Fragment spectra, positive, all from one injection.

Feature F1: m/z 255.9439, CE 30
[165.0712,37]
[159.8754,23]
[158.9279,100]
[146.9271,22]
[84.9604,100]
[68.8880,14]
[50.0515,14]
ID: Likely inorganic or metal-containing ion. Confidence 0.80. tR 483 s.

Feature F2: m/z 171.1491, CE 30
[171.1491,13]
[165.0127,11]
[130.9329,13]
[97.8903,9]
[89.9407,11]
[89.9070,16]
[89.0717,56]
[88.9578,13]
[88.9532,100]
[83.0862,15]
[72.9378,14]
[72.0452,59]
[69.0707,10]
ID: [M+H]+ of C9H18N2O; best candidate, uncertain: 3-Cyclohexyl-1,1-dimethylurea, CN(C)C(=O)NC1CCCCC1. Much of the strong signal is not assigned to this ion. tR 483 s.

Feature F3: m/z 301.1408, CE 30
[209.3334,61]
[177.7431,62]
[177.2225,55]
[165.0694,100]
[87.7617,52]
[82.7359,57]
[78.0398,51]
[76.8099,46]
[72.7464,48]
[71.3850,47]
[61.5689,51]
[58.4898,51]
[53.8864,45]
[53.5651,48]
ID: Composition C16H22NaO4+; not identified further. This ion alone may not settle the call. Much of the strong signal is not assigned to this ion. tR 483 s.

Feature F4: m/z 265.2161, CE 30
[247.2063,10] <C17H27O+ (loss of H2O)>
[229.1949,61]
[196.8005,9]
[189.1641,39] <C14H21+ (loss of C3H8O2)>
[187.1486,12] <C14H19+ (loss of C3H10O2)>
[186.8282,10]
[173.1324,84]
[165.1117,11]
[165.0639,11]
[165.0073,12]
[159.1172,100]
[147.1169,37] <C11H15+>
[147.0473,8]
[137.1333,11] <C10H17+>
[133.1013,46] <C10H13+>
[131.0855,15] <C10H11+>
[125.0956,10] <C8H13O+>
[123.0124,10]
[119.0858,43] <C9H11+>
[111.0812,9] <C7H11O+>
[107.0859,68] <C8H11+>
[95.0859,46] <C7H11+>
[93.0704,16] <C7H9+>
[85.0652,16] <C5H9O+>
[81.0706,21] <C6H9+>
[69.1012,8]
[64.9990,8]
[64.9044,9]
ID: Composition C17H29O2+; not identified further. Confidence 1.00. tR 484 s.

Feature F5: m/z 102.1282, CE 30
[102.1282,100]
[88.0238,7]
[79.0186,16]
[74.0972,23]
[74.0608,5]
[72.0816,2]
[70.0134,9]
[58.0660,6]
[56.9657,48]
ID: Tentative composition C6H16N+. The call may need more than this one scan. The spectrum may be mixed. tR 488 s.

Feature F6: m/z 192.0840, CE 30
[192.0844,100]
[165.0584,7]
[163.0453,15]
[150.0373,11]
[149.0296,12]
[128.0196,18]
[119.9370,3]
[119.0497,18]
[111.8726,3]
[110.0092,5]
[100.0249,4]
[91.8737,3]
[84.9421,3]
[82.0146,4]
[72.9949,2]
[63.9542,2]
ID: Tentative composition C11H14NS+. The call may need more than this one scan. tR 488 s.

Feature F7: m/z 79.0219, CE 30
[79.0219,100] <C2H7OS+ precursor>
[63.9986,93]
[62.9907,3]
[62.0193,6]
[61.0115,29] <C2H5S+ (loss of H2O)>
ID: Tentative composition C2H7OS+. Confidence 0.90. tR 489 s.
Possible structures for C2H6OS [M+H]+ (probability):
- Dimethyl sulfoxide, C[S+](C)[O-] (0.41)
- 2-Mercaptoethanol, OCCS (0.04)
- not listed (0.55)

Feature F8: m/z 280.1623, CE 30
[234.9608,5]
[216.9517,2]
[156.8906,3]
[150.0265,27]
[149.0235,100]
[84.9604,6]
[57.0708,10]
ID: Tentatively Dibutyl phthalate, CCCCOC(=O)c1ccccc1C(=O)OCCCC or a related isomer (C16H22O4, [M+H]+). Likely class: Benzene and substituted derivatives. The selected precursor is its M+1 isotope peak. Confidence 0.64. tR 490 s.

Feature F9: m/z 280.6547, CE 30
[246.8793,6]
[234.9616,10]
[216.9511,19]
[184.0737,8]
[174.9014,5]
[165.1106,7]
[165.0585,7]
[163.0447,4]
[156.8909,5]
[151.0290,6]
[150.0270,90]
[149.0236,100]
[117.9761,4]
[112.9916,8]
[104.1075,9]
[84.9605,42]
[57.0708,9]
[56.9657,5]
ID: Likely multiply charged ion. This ion alone may not settle the call. Confidence 0.90. The spectrum may be mixed. tR 491 s.

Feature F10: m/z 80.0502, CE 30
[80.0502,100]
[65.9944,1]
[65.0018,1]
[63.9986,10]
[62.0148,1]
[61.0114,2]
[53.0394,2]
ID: Mass differences fit HCN to 53.0394. Fragments with one fitting formula: 53.0394 C4H5+. tR 493 s.

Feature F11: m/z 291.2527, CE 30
[165.0654,10]
[89.0603,100]
[85.1020,21] <C6H13+>
[71.0863,36] <C5H11+>
[57.0706,34] <C4H9+>
ID: [M+H]+ of C16H34O4; probably 2-[2-(2-decoxyethoxy)ethoxy]ethanol, CCCCCCCCCCOCCOCCOCCO or a near isomer. Likely class: Organooxygen compounds. Confidence 0.74. tR 495 s.
Possible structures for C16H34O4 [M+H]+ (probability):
- 2-[2-(2-decoxyethoxy)ethoxy]ethanol, CCCCCCCCCCOCCOCCOCCO (0.74)
- not listed (0.26)

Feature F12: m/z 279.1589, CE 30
[150.0269,4]
[149.0234,100] <C8H5O3+>
[121.0287,3]
[57.0707,9] <C4H9+>
ID: Tentatively Dibutyl phthalate, CCCCOC(=O)c1ccccc1C(=O)OCCCC or a related isomer (C16H22O4, [M+H]+). Likely class: Benzene and substituted derivatives. Confidence 0.68. tR 495 s.
Possible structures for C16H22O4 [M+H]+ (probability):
- Dibutyl phthalate, CCCCOC(=O)c1ccccc1C(=O)OCCCC (0.68)
- Diisobutyl phthalate, CC(C)COC(=O)c1ccccc1C(=O)OCC(C)C (0.09)
- not listed (0.23)

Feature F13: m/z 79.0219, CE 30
[79.0219,100] <C2H7OS+ precursor>
[63.9986,88]
[62.9908,3]
[62.0193,7]
[61.0115,29] <C2H5S+ (loss of H2O)>
ID: Tentative composition C2H7OS+. Confidence 0.90. tR 496 s.
Possible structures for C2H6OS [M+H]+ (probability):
- Dimethyl sulfoxide, C[S+](C)[O-] (0.41)
- 2-Mercaptoethanol, OCCS (0.04)
- not listed (0.55)

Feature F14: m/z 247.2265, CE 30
[165.0621,100]
[89.0603,87]
[88.8681,43]
[71.0861,79] <C5H11+>
[57.0707,99] <C4H9+>
ID: Tentative composition C14H31O3+. Confidence 0.81. tR 496 s.

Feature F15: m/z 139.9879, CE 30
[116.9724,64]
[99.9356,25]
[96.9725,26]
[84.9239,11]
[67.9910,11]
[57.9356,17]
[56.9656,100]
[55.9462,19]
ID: Likely inorganic or metal-containing ion. Confidence 0.80. tR 502 s.

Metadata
Organism or sample type: Homo sapiens
MS platform: Thermo Q Exactive Orbitrap
Material: cultured cells
Treatment: normoxia (control)
Method: positive mode, reversed phase
Time: 24 h
Strain: T24 bladder cancer cell line
This injection: sample source: T24 cells
Data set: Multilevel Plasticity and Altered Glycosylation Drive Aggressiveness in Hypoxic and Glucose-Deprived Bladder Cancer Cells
